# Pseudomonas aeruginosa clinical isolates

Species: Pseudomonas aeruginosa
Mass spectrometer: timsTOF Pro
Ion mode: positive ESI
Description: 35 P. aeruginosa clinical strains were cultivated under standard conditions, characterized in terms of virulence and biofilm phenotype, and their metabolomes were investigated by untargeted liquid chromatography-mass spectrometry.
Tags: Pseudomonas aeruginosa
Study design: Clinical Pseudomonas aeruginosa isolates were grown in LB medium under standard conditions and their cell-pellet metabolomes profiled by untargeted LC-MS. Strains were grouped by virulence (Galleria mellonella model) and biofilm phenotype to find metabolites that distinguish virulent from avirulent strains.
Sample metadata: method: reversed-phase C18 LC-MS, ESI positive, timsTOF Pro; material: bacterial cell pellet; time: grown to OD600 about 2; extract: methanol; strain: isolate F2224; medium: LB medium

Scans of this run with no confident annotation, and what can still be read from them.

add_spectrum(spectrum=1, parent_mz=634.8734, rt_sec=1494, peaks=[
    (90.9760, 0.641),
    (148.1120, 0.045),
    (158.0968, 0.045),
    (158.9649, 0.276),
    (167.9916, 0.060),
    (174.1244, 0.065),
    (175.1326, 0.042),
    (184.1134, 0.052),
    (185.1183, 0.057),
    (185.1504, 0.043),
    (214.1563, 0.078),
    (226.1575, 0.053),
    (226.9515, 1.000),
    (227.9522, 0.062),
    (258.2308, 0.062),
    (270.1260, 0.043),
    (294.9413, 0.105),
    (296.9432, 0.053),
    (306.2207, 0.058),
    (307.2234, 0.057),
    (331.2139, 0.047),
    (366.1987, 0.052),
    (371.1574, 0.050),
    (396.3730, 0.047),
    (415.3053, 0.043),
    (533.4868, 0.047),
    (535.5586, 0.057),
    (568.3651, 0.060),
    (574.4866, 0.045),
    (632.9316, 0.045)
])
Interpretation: Reads as inorganic or metal-containing ion. A better scan would help confirm this. Estimated probability 0.78.

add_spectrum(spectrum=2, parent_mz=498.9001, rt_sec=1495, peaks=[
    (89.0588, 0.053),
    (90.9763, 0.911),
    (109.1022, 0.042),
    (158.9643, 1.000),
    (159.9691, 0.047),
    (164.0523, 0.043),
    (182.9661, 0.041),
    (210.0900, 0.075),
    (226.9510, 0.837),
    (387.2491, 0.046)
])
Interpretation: Likely salt cluster ion: C7H3O10F6Na6+. Estimated probability 0.96.

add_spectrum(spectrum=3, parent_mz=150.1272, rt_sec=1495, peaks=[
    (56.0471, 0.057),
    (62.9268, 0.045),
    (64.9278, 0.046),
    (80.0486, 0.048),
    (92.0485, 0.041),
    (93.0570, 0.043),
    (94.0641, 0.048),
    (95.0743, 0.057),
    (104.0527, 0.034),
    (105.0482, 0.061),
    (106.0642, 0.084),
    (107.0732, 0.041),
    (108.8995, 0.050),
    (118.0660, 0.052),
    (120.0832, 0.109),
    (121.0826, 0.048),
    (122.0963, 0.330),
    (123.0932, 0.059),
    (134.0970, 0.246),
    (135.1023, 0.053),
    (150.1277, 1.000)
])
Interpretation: The ion is C10H16N+. A better scan would help confirm this.

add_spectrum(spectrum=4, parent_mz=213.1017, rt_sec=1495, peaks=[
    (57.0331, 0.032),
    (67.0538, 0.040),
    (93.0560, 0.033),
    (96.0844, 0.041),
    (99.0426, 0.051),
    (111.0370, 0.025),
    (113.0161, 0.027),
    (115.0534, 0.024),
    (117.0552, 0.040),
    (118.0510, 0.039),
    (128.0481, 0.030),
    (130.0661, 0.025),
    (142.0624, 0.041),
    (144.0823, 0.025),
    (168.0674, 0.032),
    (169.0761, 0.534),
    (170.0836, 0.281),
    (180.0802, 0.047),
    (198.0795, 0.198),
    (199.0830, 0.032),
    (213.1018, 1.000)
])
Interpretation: Likely Harmine, COc1ccc2c(c1)[nH]c1c(C)nccc12 (C13H12N2O, [M+H]+). Class: Harmala alkaloids. Estimated probability 0.84.
Structure candidates for C13H12N2O [M+H]+, most likely first: Harmine, COc1ccc2c(c1)[nH]c1c(C)nccc12: 0.84 | not listed: 0.16
Peak formulas, by exact mass: 213.1018: C13H13N2O+ precursor | 198.0795: C12H10N2O+• | 170.0836: C11H10N2+• | 169.0761: C11H9N2+ (loss of C2H4O) | 130.0661: C9H8N+ (loss of C4H5NO) | 67.0538: C5H7+ | 57.0331: C3H5O+

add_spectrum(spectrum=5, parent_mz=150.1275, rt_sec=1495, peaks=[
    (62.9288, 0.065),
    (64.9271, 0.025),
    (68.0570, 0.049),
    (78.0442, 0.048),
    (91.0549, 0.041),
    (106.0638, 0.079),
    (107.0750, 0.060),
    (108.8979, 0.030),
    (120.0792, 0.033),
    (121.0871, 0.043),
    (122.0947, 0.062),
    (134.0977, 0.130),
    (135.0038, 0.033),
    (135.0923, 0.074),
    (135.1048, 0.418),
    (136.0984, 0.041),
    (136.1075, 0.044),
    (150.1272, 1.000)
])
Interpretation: The ion is C10H16N+. A better scan would help confirm this.

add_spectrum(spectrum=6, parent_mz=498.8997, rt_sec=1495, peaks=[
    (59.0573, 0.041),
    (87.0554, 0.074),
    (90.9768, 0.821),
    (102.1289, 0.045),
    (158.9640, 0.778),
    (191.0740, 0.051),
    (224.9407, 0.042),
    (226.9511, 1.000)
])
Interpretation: Likely salt cluster ion: C7H3O10F6Na6+. Estimated probability 0.96.

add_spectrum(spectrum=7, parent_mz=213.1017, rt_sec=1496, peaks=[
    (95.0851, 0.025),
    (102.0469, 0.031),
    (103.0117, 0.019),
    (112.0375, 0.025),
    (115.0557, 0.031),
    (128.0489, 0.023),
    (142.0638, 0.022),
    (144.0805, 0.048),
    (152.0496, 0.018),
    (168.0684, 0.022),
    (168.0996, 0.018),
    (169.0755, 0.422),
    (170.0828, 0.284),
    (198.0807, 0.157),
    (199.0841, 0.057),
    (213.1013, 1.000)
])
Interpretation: The ion is C13H13N2O+. A better scan would help confirm this.

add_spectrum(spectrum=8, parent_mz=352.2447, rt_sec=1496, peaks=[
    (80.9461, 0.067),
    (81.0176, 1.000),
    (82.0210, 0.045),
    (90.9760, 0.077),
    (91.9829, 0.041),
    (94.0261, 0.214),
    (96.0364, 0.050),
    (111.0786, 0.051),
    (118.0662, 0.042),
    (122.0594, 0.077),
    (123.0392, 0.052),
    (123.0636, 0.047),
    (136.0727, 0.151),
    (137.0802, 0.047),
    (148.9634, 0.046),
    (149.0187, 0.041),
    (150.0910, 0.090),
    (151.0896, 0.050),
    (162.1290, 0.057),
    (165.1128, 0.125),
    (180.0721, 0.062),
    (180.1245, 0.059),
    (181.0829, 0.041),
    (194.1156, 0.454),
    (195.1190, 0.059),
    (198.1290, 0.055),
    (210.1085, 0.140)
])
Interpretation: Ion C18H35NNaO4+, likely [M+Na]+ of C18H35NO4; structure open. Estimated probability 0.73.
Structure candidates for C18H35NO4 [M+Na]+, most likely first: CCCCCCCCC1OOC(CCCCCCCC(N)=O)O1 (in silico): 0.19 | not listed: 0.81
Peak formulas, by exact mass: 194.1156: C9H17NNaO2+ | 181.0829: C8H14NaO3+ | 165.1128: C7H17O4+ | 162.1290: C11H16N+ | 150.0910: C9H12NO+ | 137.0802: C5H13O4+ | 136.0727: C6H11NNaO+ | 122.0594: C7H8NO+ | 118.0662: C8H8N+ | 111.0786: C5H12NaO+ | 94.0261: C3H5NNaO+ | 81.0176: CH5O4+
